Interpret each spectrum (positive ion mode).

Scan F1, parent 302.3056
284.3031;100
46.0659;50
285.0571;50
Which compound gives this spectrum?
Best ion formula, uncertain: C18H40NO2+. Some main peaks are unassigned, so the spectrum may be mixed. RT = 9.7 min

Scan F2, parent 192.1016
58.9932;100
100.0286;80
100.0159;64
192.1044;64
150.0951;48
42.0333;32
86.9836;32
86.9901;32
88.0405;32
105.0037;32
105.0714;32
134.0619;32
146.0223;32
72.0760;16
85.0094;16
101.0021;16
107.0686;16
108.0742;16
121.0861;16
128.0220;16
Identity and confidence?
Fragments with one fitting formula: 88.0405 C3H6NO2+, 42.0333 C2H4N+. The spectrum may be mixed. RT = 9.7 min

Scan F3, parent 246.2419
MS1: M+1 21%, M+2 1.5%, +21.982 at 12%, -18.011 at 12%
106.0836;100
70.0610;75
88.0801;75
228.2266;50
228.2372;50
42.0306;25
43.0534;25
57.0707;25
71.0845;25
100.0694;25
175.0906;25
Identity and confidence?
Fragments with one fitting formula: 71.0845 C5H11+, 57.0707 C4H9+, 43.0534 C3H7+. RT = 9.8 min

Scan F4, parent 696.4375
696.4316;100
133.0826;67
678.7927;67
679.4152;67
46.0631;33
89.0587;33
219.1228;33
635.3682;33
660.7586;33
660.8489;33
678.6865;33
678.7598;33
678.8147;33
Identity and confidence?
Best ion formula, uncertain: C30H66NO16+. A better scan would help confirm this. RT = 9.8 min

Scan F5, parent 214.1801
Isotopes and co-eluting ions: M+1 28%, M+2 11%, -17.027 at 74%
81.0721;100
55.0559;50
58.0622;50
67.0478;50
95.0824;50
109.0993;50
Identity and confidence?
Ion formula C12H24NO2+; adduct and structure open. Some main peaks are unassigned, so the spectrum may be mixed. RT = 9.8 min

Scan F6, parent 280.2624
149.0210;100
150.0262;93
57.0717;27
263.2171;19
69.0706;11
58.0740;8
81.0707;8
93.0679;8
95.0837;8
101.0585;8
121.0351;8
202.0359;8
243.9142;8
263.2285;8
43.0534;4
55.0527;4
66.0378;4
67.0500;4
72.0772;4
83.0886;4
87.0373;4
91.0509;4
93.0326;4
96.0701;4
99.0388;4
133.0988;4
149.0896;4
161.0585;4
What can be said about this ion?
Fragments with one fitting formula: 81.0707 C6H9+, 69.0706 C5H9+. The spectrum may be mixed. RT = 9.8 min

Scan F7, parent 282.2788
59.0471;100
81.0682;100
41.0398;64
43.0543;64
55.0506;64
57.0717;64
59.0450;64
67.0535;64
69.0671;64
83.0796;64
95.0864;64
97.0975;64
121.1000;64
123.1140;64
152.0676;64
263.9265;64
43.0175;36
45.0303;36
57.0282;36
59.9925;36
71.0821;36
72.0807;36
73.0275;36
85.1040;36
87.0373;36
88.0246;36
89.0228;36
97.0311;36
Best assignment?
Best ion formula, uncertain: C18H36NO+. The call may need more than this one scan. Some main peaks are unassigned, so the spectrum may be mixed. RT = 9.8 min

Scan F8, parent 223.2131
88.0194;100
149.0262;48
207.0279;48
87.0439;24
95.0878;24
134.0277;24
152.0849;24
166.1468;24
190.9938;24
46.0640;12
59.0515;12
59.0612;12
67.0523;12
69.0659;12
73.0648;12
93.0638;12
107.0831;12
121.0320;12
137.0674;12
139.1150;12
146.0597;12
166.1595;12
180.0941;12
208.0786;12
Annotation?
Fragments with one fitting formula: 46.0640 C2H8N+. The spectrum may be mixed. RT = 9.9 min

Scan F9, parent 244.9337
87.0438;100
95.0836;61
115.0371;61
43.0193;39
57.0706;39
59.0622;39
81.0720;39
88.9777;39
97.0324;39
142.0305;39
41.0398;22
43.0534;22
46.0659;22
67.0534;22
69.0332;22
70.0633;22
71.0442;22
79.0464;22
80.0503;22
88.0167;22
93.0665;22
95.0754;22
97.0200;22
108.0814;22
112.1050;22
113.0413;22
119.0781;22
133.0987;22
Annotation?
Fragments with one fitting formula: 43.0534 C3H7+, 41.0398 C3H5+. The spectrum may be mixed. RT = 9.9 min

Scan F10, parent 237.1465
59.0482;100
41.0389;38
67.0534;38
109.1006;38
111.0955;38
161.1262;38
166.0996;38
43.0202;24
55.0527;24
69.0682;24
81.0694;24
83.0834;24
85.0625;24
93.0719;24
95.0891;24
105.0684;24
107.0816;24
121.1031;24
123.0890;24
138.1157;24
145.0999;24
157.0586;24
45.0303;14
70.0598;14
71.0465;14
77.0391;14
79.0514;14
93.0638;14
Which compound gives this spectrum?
Best ion formula, uncertain: C12H22NaO3+. The call may need more than this one scan. The spectrum may be mixed. RT = 10.2 min

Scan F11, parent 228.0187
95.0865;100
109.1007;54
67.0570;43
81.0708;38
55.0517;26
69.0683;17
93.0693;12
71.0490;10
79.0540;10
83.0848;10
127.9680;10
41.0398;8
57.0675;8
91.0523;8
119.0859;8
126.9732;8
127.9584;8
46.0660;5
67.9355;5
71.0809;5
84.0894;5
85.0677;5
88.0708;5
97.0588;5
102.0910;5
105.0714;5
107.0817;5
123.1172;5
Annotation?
Fragments with one fitting formula: 79.0540 C6H7+, 41.0398 C3H5+. RT = 10.3 min

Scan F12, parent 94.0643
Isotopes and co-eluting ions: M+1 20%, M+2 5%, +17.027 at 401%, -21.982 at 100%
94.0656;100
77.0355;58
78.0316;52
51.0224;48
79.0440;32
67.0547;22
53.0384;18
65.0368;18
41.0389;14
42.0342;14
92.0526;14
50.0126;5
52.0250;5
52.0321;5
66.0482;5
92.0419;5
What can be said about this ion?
Precursor loses HCN to 67.0547. Fragments with one fitting formula: 67.0547 C5H7+, 53.0384 C4H5+, 42.0342 C2H4N+, 41.0389 C3H5+. RT = 10.3 min

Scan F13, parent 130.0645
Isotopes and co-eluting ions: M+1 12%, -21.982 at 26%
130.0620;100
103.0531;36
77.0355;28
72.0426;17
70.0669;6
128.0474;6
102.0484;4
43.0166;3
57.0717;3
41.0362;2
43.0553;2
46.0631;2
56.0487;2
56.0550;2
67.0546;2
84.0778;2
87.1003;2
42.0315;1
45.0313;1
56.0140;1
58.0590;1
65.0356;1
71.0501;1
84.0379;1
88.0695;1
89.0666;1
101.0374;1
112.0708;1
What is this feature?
Precursor loses HCN to 103.0531. Fragments with one fitting formula: 67.0546 C5H7+. RT = 10.3 min

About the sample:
Species: Homo sapiens
Acquired on: ABI Sciex 6600 TripleTOF
Material: Cultured cells
Strain: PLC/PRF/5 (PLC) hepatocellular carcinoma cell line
Genotype: wild type
This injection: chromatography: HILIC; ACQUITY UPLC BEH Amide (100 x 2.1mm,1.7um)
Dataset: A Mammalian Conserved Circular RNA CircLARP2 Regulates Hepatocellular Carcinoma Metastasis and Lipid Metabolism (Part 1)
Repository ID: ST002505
